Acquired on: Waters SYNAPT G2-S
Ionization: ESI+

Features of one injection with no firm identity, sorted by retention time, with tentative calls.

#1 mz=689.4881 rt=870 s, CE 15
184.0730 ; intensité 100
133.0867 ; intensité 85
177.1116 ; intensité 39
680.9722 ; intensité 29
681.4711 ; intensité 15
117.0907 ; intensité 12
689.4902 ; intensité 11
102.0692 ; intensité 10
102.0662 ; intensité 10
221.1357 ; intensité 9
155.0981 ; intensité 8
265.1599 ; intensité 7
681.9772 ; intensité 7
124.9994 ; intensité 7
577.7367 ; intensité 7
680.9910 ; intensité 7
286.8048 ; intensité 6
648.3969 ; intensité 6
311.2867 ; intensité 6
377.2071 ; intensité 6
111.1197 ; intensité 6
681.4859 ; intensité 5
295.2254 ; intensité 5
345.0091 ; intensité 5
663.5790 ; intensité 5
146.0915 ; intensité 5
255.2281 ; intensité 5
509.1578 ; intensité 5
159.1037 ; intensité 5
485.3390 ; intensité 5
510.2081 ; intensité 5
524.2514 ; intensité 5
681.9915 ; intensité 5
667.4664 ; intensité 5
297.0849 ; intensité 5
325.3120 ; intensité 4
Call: Fragments with one fitting formula: 133.0867 C6H13O3+, 102.0662 C3H8N3O+. Possible markers: 133.0867 (polyethylene glycol unit). No formula scored well. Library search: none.

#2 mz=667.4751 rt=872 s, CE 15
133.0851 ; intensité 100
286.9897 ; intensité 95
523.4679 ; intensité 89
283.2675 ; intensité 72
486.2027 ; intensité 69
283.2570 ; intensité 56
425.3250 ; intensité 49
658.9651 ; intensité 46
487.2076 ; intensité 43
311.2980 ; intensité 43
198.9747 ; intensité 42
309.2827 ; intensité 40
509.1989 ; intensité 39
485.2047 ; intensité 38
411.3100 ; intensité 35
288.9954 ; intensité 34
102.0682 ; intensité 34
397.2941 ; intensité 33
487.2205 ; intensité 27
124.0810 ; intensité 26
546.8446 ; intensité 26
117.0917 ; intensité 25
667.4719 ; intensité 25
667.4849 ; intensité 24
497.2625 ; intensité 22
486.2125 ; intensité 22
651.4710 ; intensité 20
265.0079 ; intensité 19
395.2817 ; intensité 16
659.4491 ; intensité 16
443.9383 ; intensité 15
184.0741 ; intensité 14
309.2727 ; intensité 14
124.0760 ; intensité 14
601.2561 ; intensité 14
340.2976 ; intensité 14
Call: Fragments with one fitting formula: 124.0760 C7H10NO+, 117.0917 C6H13O2+. No formula scored well. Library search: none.

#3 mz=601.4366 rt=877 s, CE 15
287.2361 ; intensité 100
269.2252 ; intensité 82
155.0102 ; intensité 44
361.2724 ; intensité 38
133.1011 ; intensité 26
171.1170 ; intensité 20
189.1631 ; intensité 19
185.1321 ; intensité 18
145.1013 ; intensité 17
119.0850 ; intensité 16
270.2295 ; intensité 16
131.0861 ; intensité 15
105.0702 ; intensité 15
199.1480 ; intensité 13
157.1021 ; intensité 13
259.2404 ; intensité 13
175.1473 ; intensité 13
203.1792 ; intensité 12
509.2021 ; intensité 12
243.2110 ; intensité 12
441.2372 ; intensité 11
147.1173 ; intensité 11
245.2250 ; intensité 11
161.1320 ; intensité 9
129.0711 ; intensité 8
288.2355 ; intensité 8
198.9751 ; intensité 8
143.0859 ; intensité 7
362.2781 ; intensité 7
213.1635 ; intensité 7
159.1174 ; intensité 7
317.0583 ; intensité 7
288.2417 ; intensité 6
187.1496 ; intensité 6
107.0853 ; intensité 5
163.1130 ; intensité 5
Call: Fragments with one fitting formula: 171.1170 C13H15+, 161.1320 C12H17+, 159.1174 C12H15+, 157.1021 C12H13+, 147.1173 C11H15+, 145.1013 C11H13+, 143.0859 C11H11+, 133.1011 C10H13+, 131.0861 C10H11+, 119.0850 C9H11+, 107.0853 C8H11+, 105.0702 C8H9+. No formula scored well. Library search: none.

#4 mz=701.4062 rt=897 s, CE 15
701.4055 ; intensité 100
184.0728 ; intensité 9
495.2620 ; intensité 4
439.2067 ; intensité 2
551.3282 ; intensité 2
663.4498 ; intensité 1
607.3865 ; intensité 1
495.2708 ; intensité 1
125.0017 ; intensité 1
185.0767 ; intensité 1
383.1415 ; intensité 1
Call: Tentative formulas, best first: C41H54FN4O5+ 0.33. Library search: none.

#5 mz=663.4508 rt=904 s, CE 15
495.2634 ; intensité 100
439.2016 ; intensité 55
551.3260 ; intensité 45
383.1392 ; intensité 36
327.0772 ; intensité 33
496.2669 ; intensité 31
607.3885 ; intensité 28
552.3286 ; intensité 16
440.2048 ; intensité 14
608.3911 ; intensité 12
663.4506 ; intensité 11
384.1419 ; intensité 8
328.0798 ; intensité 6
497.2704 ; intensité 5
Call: Composition C42H64O4P+; not identified further. This scan alone may not settle the call.

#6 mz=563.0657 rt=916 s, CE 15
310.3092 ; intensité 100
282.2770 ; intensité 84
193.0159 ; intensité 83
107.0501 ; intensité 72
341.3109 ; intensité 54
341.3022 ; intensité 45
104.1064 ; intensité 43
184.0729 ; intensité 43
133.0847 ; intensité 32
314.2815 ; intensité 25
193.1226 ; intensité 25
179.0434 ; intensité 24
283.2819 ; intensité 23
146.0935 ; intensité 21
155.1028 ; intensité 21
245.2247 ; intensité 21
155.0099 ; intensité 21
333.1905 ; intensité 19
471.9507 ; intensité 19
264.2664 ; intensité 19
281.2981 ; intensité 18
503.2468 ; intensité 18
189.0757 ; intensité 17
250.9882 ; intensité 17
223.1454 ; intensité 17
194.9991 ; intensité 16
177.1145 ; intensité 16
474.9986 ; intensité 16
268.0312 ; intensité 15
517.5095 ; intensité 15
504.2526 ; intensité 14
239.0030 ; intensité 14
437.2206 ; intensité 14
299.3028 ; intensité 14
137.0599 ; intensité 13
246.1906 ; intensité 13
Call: Fragments with one fitting formula: 107.0501 C7H7O+, 104.1064 C5H14NO+. Possible markers: 104.1064 (choline). No formula scored well. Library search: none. The spectrum may be mixed.

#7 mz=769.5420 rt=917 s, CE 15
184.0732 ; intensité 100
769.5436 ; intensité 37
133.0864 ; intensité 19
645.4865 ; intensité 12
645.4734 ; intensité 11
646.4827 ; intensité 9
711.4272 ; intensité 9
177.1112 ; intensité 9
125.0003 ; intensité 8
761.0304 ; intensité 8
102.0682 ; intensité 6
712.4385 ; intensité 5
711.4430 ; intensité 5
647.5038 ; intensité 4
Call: Reads as multiply charged ion. This ion alone may not settle the call. (p = 0.90)

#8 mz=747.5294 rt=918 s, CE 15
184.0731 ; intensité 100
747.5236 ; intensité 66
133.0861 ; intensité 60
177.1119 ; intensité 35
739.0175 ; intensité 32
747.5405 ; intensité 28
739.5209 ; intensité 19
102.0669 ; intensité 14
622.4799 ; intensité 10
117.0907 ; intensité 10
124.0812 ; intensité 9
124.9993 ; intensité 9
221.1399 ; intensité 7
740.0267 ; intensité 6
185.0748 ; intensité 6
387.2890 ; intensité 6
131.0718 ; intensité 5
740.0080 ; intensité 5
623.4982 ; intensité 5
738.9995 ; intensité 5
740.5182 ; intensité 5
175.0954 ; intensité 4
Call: Reads as multiply charged ion. This ion alone may not settle the call. (p = 0.90)

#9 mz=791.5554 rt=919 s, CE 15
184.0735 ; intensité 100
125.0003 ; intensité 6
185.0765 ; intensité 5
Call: Reads as multiply charged ion. This ion alone may not settle the call. (p = 0.90)

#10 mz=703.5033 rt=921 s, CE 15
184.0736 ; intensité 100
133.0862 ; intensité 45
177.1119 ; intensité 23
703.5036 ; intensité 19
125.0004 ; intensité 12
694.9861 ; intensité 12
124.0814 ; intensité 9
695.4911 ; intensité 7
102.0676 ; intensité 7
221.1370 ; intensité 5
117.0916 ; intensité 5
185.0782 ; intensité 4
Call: Reads as multiply charged ion. This ion alone may not settle the call. (p = 0.90)

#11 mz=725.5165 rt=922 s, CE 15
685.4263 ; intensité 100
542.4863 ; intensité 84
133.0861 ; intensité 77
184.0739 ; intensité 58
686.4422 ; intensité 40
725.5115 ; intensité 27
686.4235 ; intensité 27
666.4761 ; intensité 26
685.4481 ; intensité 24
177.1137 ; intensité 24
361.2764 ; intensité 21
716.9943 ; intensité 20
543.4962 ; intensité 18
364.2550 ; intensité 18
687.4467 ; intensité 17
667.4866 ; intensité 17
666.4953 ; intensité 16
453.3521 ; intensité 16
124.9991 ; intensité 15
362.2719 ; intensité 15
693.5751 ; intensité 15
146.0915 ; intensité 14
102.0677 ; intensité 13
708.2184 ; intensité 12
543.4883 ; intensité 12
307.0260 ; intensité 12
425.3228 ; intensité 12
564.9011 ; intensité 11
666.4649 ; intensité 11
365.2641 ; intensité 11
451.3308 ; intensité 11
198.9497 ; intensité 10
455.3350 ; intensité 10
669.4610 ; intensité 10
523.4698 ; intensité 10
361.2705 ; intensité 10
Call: Reads as multiply charged ion. This ion alone may not settle the call. (p = 0.90)

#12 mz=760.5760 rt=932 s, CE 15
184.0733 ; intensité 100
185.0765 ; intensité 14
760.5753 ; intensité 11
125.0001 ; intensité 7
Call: Likely the lipid PC 34:2 (C42H80NO8P, [M+H]+). The selected precursor is its M+2 isotope peak. (p = 0.75)

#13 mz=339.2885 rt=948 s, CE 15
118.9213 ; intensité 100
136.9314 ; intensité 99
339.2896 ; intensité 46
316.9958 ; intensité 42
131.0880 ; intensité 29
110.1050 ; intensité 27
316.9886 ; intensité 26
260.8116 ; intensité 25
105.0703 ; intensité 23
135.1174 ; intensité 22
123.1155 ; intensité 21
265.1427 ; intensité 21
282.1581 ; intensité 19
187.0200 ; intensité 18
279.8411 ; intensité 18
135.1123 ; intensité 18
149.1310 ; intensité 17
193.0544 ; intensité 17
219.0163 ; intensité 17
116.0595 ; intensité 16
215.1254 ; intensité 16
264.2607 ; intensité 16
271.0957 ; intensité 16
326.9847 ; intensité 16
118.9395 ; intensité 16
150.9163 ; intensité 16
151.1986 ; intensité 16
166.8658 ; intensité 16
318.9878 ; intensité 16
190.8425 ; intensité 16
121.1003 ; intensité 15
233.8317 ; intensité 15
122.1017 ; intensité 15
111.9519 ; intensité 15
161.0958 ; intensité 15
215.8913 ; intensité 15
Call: Ion formula probably C21H39O3+. Much of the strong signal is not assigned to this ion.

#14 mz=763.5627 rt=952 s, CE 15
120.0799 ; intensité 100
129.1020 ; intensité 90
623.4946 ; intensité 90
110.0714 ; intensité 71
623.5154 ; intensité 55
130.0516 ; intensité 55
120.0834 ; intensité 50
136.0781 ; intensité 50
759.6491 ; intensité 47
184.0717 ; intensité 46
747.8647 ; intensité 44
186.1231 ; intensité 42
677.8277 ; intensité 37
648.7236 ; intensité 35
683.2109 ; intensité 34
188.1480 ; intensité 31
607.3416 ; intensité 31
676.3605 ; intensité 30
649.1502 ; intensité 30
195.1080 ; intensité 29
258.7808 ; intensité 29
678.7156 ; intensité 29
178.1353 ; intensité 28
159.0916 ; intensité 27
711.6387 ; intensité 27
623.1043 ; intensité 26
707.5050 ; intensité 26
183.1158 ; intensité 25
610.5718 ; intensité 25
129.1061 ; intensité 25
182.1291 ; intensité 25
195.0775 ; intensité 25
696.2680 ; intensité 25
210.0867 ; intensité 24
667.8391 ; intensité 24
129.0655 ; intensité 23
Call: Fragments with one fitting formula: 159.0916 C10H11N2+, 129.0655 C5H9N2O2+, 110.0714 C5H8N3+. Possible markers: 159.0916 (tryptophan immonium), 110.0714 (histidine immonium). No formula scored well. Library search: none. The spectrum may be mixed.

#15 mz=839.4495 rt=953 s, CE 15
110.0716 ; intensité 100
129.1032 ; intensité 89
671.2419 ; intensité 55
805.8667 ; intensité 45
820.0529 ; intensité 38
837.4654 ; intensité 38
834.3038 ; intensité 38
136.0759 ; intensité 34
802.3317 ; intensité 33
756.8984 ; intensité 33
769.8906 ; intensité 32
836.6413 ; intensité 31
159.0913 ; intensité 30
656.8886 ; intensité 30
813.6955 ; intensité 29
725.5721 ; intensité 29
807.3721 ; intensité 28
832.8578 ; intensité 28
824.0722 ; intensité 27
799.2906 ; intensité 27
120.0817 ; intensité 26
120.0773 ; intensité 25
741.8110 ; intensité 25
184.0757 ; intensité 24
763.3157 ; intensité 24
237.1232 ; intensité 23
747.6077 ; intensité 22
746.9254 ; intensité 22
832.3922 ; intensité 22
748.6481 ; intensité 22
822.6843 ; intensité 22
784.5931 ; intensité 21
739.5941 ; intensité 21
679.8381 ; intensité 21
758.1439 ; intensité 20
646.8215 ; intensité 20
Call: Fragments with one fitting formula: 159.0913 C10H11N2+, 136.0759 C8H10NO+, 129.1032 C6H13N2O+. Possible markers: 159.0913 (tryptophan immonium), 136.0759 (tyrosine immonium). No formula scored well. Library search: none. The spectrum may be mixed.

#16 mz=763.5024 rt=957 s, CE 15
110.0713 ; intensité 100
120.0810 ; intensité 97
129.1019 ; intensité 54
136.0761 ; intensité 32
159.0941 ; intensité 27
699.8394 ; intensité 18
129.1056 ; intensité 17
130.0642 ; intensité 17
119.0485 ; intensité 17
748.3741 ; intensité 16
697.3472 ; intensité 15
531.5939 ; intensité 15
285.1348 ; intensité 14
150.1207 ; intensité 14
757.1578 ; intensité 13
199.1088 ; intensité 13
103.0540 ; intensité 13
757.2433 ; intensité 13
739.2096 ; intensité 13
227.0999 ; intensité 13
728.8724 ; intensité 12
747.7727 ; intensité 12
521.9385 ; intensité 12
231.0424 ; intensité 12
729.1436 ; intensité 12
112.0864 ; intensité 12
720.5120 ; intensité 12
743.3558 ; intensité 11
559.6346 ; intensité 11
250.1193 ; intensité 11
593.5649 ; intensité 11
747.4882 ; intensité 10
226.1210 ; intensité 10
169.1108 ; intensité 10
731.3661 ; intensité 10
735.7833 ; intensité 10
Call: Fragments with one fitting formula: 136.0761 C8H10NO+, 120.0810 C8H10N+, 112.0864 C5H10N3+, 110.0713 C5H8N3+, 103.0540 C8H7+. Possible markers: 136.0761 (tyrosine immonium), 120.0810 (phenylalanine immonium), 110.0713 (histidine immonium). No formula scored well. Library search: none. The spectrum may be mixed.
